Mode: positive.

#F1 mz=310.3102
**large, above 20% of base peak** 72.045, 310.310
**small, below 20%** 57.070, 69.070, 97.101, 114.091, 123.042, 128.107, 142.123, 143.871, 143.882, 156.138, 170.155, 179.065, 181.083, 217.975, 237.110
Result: Probably FA 18:1 amide of dimethylamine, C20H39NO, as [M+H]+. tR 7.0 min.
Peaks:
- 57.070 C4H9+
- 69.070 C5H9+
- 72.045 C3H6NO+
- 97.101 C7H13+
- 114.091 C6H12NO+ (loss of C14H28)
- 128.107 C7H14NO+ (loss of C13H26)
- 142.123 C8H16NO+ (loss of C12H24)
- 156.138 C9H18NO+ (loss of C11H22)
- 310.310 precursor

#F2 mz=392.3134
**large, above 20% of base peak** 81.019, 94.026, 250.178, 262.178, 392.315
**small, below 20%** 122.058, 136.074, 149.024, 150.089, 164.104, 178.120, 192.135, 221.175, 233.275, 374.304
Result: Best ion formula, uncertain: C22H43NNaO3+. tR 7.4 min.
Peaks:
- 94.026 C3H5NNaO+
- 122.058 C5H9NNaO+
- 136.074 C6H11NNaO+
- 150.089 C7H13NNaO+
- 164.104 C8H15NNaO+
- 178.120 C9H17NNaO+
- 192.135 C10H19NNaO+
- 250.178 C13H25NNaO2+ (loss of C9H18O)
- 262.178 C14H25NNaO2+ (loss of C8H18O)
- 374.304 C22H41NNaO2+ (loss of H2O)
- 392.315 precursor

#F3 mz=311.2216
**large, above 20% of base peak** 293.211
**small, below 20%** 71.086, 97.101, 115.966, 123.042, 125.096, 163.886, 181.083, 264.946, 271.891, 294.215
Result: Tentatively the lipid FA 18:3;O2 (C18H30O4, [M+H]+). tR 6.0 min.
Peaks:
- 71.086 C5H11+
- 97.101 C7H13+
- 125.096 C8H13O+ (loss of C10H18O3)
- 293.211 C18H29O3+ (loss of H2O)

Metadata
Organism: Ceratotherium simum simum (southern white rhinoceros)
Mass spectrometer: Q Exactive
Study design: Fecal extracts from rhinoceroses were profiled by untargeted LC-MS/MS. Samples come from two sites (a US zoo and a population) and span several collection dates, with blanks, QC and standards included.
Run details: material: feces; sex: female; health: healthy; method: C18 reverse phase, positive ESI, Q Exactive; extract: methanol-water (1:1)
Project: SD Zoo - Rhino fecal samples 2019
